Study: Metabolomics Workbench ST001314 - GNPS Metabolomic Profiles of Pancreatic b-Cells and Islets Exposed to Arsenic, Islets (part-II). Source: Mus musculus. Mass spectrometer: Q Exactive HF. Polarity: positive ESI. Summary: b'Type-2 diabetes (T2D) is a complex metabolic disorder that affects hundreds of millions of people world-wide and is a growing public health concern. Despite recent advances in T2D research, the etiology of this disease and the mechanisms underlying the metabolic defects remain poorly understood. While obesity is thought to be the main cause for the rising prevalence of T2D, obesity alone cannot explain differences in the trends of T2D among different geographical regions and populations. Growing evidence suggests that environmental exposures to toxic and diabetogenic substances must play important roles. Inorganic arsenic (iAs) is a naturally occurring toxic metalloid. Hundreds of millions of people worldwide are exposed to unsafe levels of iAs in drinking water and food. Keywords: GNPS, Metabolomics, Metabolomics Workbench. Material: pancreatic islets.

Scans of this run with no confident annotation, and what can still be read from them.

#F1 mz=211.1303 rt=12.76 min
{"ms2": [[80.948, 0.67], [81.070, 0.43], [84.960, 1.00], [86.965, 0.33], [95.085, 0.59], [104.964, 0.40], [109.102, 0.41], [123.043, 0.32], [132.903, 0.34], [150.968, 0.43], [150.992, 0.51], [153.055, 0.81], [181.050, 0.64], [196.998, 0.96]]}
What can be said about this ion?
No confident match or formula.

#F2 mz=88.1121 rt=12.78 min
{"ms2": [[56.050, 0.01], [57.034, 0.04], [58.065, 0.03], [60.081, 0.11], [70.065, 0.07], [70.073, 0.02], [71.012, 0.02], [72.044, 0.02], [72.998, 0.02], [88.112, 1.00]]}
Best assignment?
Ion C5H14N+, likely [M+H]+ of C5H13N; structure open.

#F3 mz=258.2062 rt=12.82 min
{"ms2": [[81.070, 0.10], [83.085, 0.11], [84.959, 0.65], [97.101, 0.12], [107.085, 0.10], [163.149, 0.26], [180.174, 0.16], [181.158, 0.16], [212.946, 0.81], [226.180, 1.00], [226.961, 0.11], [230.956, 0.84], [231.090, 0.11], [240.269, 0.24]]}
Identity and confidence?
Ion C14H28NO3+, likely [M+H]+ of C14H27NO3; structure open. Much of the strong signal is not assigned to this ion.

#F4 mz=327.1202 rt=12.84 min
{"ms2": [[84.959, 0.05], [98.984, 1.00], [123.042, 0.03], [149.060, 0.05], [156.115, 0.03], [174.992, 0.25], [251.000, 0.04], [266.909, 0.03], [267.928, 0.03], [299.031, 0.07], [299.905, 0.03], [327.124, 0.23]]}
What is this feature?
Tentative composition C14H24KO6+. This ion alone may not settle the call.
Peak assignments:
- 149.060 = C9H9O2+
- 98.984 = C2H4KO2+

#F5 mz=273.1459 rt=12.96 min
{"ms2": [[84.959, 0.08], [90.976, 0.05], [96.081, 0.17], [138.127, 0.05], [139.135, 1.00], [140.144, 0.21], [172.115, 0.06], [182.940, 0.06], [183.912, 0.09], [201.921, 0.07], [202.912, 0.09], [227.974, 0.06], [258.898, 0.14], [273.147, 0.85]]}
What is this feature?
Unknown.

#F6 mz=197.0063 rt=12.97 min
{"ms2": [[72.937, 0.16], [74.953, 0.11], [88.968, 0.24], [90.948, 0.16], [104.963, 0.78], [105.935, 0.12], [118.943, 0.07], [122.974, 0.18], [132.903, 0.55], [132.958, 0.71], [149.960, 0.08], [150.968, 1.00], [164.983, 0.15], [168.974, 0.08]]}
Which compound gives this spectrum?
Likely inorganic or metal-containing ion.

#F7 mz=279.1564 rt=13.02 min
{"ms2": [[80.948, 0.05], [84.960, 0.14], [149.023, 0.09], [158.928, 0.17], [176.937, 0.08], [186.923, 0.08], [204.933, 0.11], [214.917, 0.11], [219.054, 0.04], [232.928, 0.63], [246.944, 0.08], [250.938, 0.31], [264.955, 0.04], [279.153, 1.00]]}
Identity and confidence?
Likely inorganic or metal-containing ion.

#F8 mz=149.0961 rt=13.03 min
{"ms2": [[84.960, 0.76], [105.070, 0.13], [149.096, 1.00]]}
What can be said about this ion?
Tentative composition C10H13O+.

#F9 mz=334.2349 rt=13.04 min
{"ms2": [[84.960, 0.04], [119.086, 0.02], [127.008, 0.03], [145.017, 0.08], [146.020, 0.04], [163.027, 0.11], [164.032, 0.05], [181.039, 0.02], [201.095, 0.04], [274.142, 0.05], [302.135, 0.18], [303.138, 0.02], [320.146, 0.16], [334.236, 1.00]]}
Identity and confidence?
Unassigned.

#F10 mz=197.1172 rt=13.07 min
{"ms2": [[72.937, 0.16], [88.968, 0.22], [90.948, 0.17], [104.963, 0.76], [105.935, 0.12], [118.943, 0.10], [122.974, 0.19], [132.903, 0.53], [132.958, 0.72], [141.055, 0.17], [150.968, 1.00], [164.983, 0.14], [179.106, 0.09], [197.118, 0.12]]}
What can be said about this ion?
Tentative composition C11H17O3+. This spectrum alone may not be enough to confirm it. Much of the strong signal is not assigned to this ion.

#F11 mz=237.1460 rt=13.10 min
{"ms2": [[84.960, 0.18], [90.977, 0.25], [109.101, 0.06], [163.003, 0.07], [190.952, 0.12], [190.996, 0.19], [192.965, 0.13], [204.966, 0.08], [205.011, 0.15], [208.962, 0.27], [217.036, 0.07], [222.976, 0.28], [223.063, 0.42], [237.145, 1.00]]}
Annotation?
Likely siloxane background ion.

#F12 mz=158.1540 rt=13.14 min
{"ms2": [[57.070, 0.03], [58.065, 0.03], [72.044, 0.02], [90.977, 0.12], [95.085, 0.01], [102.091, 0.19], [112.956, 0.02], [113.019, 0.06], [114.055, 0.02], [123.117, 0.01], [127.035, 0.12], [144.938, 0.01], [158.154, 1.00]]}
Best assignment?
Tentative composition C9H20NO+.

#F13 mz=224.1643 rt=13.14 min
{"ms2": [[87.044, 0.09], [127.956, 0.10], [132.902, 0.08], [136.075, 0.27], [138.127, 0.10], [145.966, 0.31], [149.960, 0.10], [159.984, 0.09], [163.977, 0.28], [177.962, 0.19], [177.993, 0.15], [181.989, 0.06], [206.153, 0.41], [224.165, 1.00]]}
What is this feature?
Ion C13H22NO2+, likely [M+H]+ of C13H21NO2; structure open.

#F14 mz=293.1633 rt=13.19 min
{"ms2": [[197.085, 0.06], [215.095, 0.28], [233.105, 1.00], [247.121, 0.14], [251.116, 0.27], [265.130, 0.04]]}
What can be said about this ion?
Likely metal adduct ion.

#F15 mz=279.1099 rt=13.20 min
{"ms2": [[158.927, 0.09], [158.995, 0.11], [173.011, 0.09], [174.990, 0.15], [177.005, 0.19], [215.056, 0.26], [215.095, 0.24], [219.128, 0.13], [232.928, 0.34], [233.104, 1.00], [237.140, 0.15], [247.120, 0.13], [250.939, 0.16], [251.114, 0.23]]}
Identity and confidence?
Likely metal adduct ion.
